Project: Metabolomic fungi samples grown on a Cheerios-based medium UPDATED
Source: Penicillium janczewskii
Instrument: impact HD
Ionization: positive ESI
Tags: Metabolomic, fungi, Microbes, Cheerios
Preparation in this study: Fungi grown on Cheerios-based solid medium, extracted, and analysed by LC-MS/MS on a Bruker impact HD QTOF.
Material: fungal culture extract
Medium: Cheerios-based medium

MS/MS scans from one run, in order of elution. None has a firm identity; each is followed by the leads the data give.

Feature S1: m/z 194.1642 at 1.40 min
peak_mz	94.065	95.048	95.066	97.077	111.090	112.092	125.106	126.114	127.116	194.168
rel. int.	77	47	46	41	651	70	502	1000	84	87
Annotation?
Tentative composition C11H20N3+. The call may need more than this one scan. Some main peaks are unassigned, so the spectrum may be mixed.

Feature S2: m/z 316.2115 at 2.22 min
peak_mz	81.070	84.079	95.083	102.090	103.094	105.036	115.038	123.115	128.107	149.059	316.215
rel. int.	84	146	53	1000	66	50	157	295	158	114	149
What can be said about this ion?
Tentative composition C16H30NO5+. This scan alone may not settle the call.

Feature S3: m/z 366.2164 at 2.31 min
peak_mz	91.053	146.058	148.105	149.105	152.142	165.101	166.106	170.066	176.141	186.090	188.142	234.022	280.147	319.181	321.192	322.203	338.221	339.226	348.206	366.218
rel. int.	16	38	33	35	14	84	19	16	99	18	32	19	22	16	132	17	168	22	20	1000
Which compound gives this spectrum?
Neutral losses: H2O to 348.206, CO to 338.221, CH3NO to 321.192. No formula scored well. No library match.

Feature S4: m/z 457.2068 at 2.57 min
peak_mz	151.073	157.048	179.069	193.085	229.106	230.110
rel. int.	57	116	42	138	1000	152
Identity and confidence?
C22H33O10+; most likely C11H16O5 as [2M+H]+. No structure assigned. Another ion of the same compound would help confirm this.
Peak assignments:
- 157.048 C7H9O4+
- 179.069 C10H11O3+
- 193.085 C11H13O3+
- 229.106 C11H17O5+

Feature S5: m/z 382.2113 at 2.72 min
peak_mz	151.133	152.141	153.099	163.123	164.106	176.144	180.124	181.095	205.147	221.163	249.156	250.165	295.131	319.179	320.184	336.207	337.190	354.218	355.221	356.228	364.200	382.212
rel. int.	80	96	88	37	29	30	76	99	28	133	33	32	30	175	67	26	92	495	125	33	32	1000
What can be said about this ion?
C22H28N3O3+; most likely C22H27N3O3 as [M+H]+. No structure assigned. This scan alone may not settle the call.
Peak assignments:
- 163.123 C10H15N2+
- 164.106 C10H14NO+
- 176.144 C12H18N+
- 221.163 C13H21N2O+
- 319.179 C21H23N2O+ (loss of CH5NO2)
- 336.207 C21H26N3O+ (loss of CH2O2)
- 337.190 C21H25N2O2+ (loss of CH3NO)
- 354.218 C21H28N3O2+ (loss of CO)
- 364.200 C22H26N3O2+ (loss of H2O)
- 382.212 precursor

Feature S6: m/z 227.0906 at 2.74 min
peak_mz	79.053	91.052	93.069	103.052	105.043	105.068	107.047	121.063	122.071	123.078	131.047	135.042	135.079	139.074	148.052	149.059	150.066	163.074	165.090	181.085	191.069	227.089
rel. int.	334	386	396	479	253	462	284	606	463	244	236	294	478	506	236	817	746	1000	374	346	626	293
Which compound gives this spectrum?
C11H15O5+; most likely C11H14O5 as [M+H]+. No structure assigned. This scan alone may not settle the call.
Peak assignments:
- 79.053 C6H7+
- 93.069 C7H9+
- 105.068 C8H9+
- 135.079 C9H11O+ (loss of C2H4O4)
- 139.074 C8H11O2+ (loss of C3H4O3)
- 148.052 C9H8O2+•
- 149.059 C9H9O2+ (loss of C2H6O3)
- 165.090 C10H13O2+ (loss of CH2O3)
- 181.085 C10H13O3+ (loss of CH2O2)
- 191.069 C11H11O3+ (loss of 2 H2O)
- 227.089 precursor

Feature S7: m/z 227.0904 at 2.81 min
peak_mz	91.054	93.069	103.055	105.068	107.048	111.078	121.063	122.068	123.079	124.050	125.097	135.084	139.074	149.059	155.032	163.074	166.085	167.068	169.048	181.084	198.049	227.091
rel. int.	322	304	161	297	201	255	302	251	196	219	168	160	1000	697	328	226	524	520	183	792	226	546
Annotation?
The ion is C11H15O5+. This scan alone may not settle the call.

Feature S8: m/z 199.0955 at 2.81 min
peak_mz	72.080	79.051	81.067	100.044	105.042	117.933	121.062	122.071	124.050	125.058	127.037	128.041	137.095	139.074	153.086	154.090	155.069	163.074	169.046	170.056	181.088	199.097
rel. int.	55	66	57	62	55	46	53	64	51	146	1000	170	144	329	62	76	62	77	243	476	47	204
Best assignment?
The ion is C10H15O4+. This scan alone may not settle the call. Some main peaks are unassigned, so the spectrum may be mixed.

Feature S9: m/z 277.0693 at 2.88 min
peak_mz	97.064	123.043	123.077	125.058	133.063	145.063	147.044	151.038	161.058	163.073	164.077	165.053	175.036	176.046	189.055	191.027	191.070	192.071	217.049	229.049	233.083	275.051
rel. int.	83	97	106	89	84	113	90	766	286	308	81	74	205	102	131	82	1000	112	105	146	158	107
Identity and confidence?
The ion is C14H13O6+. This scan alone may not settle the call.
Peak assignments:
- 97.064 C6H9O+
- 147.044 C9H7O2+
- 151.038 C8H7O3+
- 161.058 C10H9O2+
- 176.046 C10H8O3+•
- 189.055 C11H9O3+ (loss of C3H4O3)
- 191.070 C11H11O3+ (loss of C3H2O3)
- 217.049 C12H9O4+ (loss of C2H4O2)
- 229.049 C13H9O4+ (loss of CH4O2)

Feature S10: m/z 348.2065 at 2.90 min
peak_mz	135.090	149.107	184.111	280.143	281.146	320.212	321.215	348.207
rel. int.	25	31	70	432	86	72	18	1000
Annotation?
Tentative composition C22H26N3O+.
Peak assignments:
- 135.090 C8H11N2+
- 149.107 C9H13N2+
- 184.111 C13H14N+
- 280.143 C17H18N3O+ (loss of C5H8)
- 320.212 C21H26N3+ (loss of CO)
- 348.207 precursor

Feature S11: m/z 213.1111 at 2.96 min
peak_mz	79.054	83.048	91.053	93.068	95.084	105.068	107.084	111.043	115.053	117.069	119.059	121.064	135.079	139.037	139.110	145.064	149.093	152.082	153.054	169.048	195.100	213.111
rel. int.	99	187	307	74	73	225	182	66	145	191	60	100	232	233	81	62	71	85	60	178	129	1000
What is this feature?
The ion is C11H17O4+. This scan alone may not settle the call.
Peak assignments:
- 79.054 C6H7+
- 83.048 C5H7O+
- 91.053 C7H7+
- 111.043 C6H7O2+
- 115.053 C9H7+ (loss of C2H10O4)
- 117.069 C9H9+ (loss of C2H8O4)
- 121.064 C8H9O+ (loss of C3H8O3)
- 135.079 C9H11O+ (loss of C2H6O3)
- 139.110 C9H15O+ (loss of C2H2O3)
- 145.064 C10H9O+ (loss of CH8O3)
- 152.082 C9H12O2+•
- 153.054 C8H9O3+ (loss of C3H8O)
- 169.048 C8H9O4+ (loss of C3H8)
- 195.100 C11H15O3+ (loss of H2O)
- 213.111 precursor

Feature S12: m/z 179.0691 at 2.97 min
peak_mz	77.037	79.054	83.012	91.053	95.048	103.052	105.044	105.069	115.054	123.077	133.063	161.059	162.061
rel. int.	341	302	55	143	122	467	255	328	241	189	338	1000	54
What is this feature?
C10H11O3+; most likely C10H10O3 as [M+H]+. No structure assigned.
Peak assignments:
- 77.037 C6H5+
- 79.054 C6H7+
- 83.012 C4H3O2+ (loss of C6H8O)
- 105.069 C8H9+ (loss of C2H2O3)
- 115.054 C9H7+ (loss of CH2O2 + H2O)
- 161.059 C10H9O2+ (loss of H2O)

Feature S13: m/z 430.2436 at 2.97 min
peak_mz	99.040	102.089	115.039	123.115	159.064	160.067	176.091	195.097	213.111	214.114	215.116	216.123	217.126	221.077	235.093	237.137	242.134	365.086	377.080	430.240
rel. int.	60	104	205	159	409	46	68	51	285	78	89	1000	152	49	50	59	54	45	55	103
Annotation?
Likely COC(=O)CCC(=O)OCCN1C(C)(C)CC(OC(=O)CCC(=O)OC)CC1(C)C (C21H35NO8, [M+H]+).
Candidates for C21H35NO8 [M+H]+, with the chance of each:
- COC(=O)CCC(=O)OCCN1C(C)(C)CC(OC(=O)CCC(=O)OC)CC1(C)C, p=75%
- other, p=25%
Peak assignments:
- 115.039 C5H7O3+ (*C(=O)CCC(=O)OC)
- 123.115 C9H15+
- 159.064 C7H11O4+ (*CCOC(=O)CCC(=O)OC)
- 176.091 C7H14NO4+
- 213.111 C11H17O4+
- 216.123 C10H18NO4+
- 430.240 precursor

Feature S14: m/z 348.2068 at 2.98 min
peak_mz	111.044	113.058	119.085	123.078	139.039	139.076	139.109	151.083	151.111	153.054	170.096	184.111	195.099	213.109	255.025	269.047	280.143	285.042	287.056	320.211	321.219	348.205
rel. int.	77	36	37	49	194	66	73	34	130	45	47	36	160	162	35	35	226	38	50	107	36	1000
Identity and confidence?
Neutral losses: CO to 320.211, C5H8 to 280.143. Small ions: 170.096 C12H12N+, 119.085 C9H11+. No formula scored well. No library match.

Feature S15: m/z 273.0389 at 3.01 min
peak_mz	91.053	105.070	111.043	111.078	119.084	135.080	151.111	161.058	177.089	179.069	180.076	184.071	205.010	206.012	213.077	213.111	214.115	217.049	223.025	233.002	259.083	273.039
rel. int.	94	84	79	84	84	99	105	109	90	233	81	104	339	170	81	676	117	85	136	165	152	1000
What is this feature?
Tentative composition C14H9O6+. This scan alone may not settle the call. Some main peaks are unassigned, so the spectrum may be mixed.

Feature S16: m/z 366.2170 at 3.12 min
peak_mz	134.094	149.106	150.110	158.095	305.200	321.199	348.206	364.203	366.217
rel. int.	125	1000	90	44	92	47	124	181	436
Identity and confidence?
C22H28N3O2+; most likely C22H27N3O2 as [M+H]+. No structure assigned.
Peak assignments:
- 149.106 C9H13N2+
- 305.200 C21H25N2+ (loss of CH3NO2)
- 348.206 C22H26N3O+ (loss of H2O)
- 366.217 precursor

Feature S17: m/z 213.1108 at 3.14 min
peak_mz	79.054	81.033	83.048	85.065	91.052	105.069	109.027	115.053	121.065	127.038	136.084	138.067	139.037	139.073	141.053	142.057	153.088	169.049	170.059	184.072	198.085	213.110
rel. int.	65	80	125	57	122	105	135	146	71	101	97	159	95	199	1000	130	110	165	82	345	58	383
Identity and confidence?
Neutral losses: C2H4O2 to 153.088. Small ions: 105.069 C8H9+, 79.054 C6H7+. No formula scored well. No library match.

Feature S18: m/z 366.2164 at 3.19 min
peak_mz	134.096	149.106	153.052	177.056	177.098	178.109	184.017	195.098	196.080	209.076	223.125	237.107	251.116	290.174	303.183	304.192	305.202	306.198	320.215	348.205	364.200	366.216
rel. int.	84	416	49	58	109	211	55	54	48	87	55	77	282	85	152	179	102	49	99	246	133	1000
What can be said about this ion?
C22H28N3O2+; most likely C22H27N3O2 as [M+H]+. No structure assigned. This scan alone may not settle the call.
Peak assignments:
- 134.096 C9H12N+
- 149.106 C9H13N2+
- 153.052 C6H7N3O2+•
- 177.056 C13H7N+•
- 178.109 C10H14N2O+•
- 251.116 C16H15N2O+
- 303.183 C21H23N2+ (loss of CH5NO2)
- 304.192 C21H24N2+•
- 305.202 C21H25N2+ (loss of CH3NO2)
- 348.205 C22H26N3O+ (loss of H2O)
- 366.216 precursor

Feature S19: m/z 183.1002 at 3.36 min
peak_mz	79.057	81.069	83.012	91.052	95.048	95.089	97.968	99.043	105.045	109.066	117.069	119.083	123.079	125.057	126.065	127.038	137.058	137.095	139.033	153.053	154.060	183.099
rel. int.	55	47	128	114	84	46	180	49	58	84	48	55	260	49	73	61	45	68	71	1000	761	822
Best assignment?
Neutral losses: C2H4O2 to 123.079. Small ions: 83.012 C4H3O2+. No formula scored well. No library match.

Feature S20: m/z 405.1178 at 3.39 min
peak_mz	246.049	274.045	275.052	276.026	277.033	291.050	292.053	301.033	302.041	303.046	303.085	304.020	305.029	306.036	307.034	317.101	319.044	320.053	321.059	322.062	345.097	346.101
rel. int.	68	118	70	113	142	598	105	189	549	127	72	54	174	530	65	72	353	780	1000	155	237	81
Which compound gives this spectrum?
[M+H]+ of C20H20O9; a weak lead is Sculezonone B, COc1c(O)c2c3c(c(O)c(O)c(C)c3c1O)C(=O)C(O)(C(C)(C)C(C)=O)C2=O or something close to it.
Candidates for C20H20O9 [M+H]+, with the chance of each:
- Sculezonone B, COc1c(O)c2c3c(c(O)c(O)c(C)c3c1O)C(=O)C(O)(C(C)(C)C(C)=O)C2=O, p=32%
- COc1c(O)c2c3c(c(C)c(O)c(O)c3c1O)C(=O)C(O)(C(C)(C)C(C)=O)C2=O (in silico), p=3%
- other, p=65%
Peak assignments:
- 274.045 C14H10O6+•
- 275.052 C14H11O6+
- 276.026 C13H8O7+•
- 277.033 C13H9O7+
- 291.050 C14H11O7+
- 301.033 C15H9O7+
- 302.041 C15H10O7+•
- 303.085 C16H15O6+
- 305.029 C14H9O8+
- 306.036 C14H10O8+•
- 317.101 C17H17O6+ (loss of C3H4O3)
- 319.044 C15H11O8+ (loss of C5H10O)
- 320.053 C15H12O8+•
- 321.059 C15H13O8+ (loss of C5H8O)
- 345.097 C18H17O7+ (loss of C2H4O2)

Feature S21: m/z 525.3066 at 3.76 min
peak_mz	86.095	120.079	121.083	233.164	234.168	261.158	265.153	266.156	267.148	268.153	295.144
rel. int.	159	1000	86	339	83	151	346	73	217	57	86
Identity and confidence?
C29H41N4O5+; most likely C29H40N4O5 as [M+H]+. No structure assigned.

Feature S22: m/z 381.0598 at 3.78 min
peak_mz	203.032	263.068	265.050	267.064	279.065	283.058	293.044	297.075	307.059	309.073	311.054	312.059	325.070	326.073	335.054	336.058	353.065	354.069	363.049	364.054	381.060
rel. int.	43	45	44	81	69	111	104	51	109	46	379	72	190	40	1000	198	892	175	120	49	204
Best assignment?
C20H13O8+; most likely C20H12O8 as [M+H]+. No structure assigned.
Peak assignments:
- 203.032 C11H7O4+
- 263.068 C17H11O3+
- 265.050 C16H9O4+
- 267.064 C16H11O4+
- 279.065 C17H11O4+
- 283.058 C16H11O5+ (loss of C4H2O3)
- 293.044 C17H9O5+ (loss of C3H4O3)
- 297.075 C17H13O5+ (loss of C3O3)
- 307.059 C18H11O5+ (loss of C2H2O3)
- 309.073 C18H13O5+ (loss of C2O3)
- 311.054 C17H11O6+ (loss of C3H2O2)
- 325.070 C18H13O6+ (loss of C2O2)
- 335.054 C19H11O6+ (loss of CH2O2)
- 353.065 C19H13O7+ (loss of CO)
- 363.049 C20H11O7+ (loss of H2O)
- 381.060 precursor
